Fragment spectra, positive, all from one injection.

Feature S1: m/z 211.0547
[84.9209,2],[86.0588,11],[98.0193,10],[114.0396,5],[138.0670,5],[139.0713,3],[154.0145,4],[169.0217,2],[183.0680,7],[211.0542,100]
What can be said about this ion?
No confident match or formula. Retention time: 216 s.

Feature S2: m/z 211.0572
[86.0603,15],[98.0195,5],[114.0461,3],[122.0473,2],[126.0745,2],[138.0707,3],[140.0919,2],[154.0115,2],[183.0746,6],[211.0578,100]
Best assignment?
No annotation. Retention time: 228 s.

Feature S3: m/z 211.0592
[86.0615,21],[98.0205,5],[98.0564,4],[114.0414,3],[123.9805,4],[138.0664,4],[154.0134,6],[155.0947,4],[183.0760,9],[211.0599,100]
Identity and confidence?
Low-mass fragments fit 154.0134 C6H4NO4+. Retention time: 236 s.

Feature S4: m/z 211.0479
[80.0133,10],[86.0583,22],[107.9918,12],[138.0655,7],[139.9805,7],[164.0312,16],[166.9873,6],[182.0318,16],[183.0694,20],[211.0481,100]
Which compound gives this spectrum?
Low-mass fragments fit 80.0133 C4H2NO+. Retention time: 187 s.

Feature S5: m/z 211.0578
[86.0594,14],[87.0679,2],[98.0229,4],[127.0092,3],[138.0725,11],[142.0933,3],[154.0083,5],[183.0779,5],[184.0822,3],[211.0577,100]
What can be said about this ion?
Unknown. Retention time: 230 s.

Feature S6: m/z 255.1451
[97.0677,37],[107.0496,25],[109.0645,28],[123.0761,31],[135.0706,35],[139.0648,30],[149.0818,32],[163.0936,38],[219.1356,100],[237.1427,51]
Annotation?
No annotation. Retention time: 276 s.

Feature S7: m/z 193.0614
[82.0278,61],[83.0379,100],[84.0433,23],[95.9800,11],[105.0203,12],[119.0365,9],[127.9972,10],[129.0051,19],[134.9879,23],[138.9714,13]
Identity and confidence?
Unknown. Retention time: 212 s.

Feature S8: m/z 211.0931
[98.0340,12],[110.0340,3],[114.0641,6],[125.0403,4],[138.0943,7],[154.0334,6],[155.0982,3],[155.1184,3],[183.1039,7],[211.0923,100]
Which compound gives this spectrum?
Low-mass fragments fit 98.0340 C3H4N3O+. Retention time: 338 s.

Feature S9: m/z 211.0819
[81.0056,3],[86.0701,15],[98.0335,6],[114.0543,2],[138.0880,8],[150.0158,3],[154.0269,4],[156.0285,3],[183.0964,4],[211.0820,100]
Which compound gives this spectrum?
Low-mass fragments fit 114.0543 C5H8NO2+, 98.0335 C3H4N3O+, 86.0701 C3H8N3+. Retention time: 307 s.

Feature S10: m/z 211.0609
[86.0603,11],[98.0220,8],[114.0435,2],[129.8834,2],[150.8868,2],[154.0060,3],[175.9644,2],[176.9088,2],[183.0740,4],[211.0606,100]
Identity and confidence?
No annotation. Retention time: 243 s.

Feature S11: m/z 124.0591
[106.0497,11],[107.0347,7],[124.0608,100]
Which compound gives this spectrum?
Best ion formula, uncertain: C3H10NO4+. Estimated probability 0.81. Retention time: 351 s.
Peak formulas, by exact mass: 124.0608 = C3H10NO4+ (precursor); 107.0347 = C3H7O4+; 106.0497 = C3H8NO3+

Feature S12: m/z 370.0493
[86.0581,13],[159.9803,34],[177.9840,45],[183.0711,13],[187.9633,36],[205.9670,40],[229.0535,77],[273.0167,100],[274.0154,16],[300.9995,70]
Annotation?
Likely iron adduct ion: FeC15H22O5S+. Estimated probability 0.72. Retention time: 205 s.

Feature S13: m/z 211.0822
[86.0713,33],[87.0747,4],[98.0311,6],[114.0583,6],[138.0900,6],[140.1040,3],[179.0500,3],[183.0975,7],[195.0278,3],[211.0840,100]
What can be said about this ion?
Candidate ion formulas, none certain: C8H11N4O3+, score 0.10. Retention time: 308 s.

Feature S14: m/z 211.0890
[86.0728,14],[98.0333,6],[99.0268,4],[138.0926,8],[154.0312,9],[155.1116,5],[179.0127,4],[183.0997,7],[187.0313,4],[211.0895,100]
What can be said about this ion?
Low-mass fragments fit 98.0333 C3H4N3O+. Retention time: 328 s.

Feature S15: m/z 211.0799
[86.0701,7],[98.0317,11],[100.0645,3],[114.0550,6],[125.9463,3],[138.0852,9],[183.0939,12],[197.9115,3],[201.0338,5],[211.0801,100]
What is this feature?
Low-mass fragments fit 114.0550 C5H8NO2+, 86.0701 C3H8N3+. Retention time: 300 s.

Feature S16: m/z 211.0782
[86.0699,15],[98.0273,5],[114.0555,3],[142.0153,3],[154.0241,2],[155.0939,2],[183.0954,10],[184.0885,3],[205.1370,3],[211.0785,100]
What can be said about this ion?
Low-mass fragments fit 86.0699 C3H8N3+. Retention time: 295 s.

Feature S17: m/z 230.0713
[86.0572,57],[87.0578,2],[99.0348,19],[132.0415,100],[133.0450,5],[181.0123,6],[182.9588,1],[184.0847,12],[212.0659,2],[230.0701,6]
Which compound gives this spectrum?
No annotation. Retention time: 192 s.

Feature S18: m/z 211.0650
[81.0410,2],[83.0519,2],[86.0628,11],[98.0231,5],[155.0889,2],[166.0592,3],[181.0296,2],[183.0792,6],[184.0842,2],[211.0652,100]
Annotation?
No annotation. Retention time: 254 s.

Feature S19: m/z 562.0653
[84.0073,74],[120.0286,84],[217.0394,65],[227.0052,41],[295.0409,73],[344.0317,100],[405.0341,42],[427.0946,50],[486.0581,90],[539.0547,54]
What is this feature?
Low-mass fragments fit 84.0073 C3H2NO2+. Retention time: 212 s.

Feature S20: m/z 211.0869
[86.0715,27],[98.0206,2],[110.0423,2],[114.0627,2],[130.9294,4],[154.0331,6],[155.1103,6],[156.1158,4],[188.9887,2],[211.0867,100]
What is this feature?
Candidate ion formulas, none certain: C13H11N2O+, score 0.13. Retention time: 322 s.

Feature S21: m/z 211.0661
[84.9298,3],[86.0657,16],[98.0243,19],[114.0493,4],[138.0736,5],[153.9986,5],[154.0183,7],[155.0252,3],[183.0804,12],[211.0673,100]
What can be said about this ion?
No annotation. Retention time: 258 s.

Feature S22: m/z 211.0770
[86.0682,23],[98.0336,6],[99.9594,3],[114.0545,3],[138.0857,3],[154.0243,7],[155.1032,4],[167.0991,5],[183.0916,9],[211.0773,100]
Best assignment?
Low-mass fragments fit 98.0336 C3H4N3O+. Retention time: 292 s.

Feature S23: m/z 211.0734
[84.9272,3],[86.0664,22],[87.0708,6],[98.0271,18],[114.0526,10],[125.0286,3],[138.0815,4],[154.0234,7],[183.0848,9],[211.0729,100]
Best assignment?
Unknown. Retention time: 281 s.

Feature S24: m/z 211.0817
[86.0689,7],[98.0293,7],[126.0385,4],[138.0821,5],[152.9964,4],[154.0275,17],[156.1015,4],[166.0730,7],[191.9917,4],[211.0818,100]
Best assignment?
Unassigned. Retention time: 306 s.

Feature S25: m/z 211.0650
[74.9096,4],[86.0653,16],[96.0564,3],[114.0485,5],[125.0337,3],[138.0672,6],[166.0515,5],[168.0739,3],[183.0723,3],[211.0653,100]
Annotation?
No confident match or formula. Retention time: 253 s.

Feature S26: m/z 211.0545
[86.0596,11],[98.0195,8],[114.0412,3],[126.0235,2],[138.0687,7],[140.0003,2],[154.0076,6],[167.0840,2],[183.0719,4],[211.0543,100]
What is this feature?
Low-mass fragments fit 86.0596 C4H8NO+. Retention time: 217 s.

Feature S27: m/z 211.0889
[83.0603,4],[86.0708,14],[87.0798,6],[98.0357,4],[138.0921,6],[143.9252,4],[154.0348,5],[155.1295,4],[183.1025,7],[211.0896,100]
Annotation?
Low-mass fragments fit 138.0921 C8H12NO+, 83.0603 C4H7N2+. Retention time: 326 s.

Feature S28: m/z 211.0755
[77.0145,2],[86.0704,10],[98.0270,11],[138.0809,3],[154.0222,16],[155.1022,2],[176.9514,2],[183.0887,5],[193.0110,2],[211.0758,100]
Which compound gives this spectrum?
Unknown. Retention time: 288 s.

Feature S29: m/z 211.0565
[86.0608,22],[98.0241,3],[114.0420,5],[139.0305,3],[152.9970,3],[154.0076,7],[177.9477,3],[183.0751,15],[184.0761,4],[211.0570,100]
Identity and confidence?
No annotation. Retention time: 226 s.

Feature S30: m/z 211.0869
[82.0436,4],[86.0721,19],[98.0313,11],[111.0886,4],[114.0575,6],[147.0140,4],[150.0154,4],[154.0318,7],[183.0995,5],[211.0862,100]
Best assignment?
Mass differences fit C5H7NO3 to 82.0436. Retention time: 323 s.

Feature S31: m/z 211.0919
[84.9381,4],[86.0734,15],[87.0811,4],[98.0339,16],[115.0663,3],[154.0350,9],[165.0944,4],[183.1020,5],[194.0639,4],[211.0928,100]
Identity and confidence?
Mass differences fit NH3 to 194.0639. Low-mass fragments fit 98.0339 C3H4N3O+. Retention time: 335 s.

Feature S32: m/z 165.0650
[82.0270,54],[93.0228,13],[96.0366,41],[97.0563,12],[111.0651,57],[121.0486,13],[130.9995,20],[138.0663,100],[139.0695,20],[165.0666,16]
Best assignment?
Low-mass fragments fit 111.0651 C4H7N4+. Retention time: 196 s.

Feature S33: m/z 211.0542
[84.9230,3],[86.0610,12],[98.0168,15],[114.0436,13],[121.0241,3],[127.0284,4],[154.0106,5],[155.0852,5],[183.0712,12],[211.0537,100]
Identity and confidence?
Low-mass fragments fit 86.0610 C4H8NO+. Retention time: 216 s.

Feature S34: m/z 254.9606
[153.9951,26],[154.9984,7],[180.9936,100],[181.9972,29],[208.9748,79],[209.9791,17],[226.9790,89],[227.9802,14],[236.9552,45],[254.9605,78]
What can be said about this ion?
Reads as inorganic or metal-containing ion. Estimated probability 0.80. Retention time: 189 s.

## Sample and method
Study organism: Homo sapiens
Mass spectrometer: maXis
Extract: SPE, 100% methanol elution
Medium: tryptic soy broth
Method: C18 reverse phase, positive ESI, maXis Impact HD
Material: culture supernatant
Strain: Catabacter hongkongensis AB8 9
Setting: anaerobic
Study: HMP cultures full set
Keywords: bacteria, cultures, gut
Accession: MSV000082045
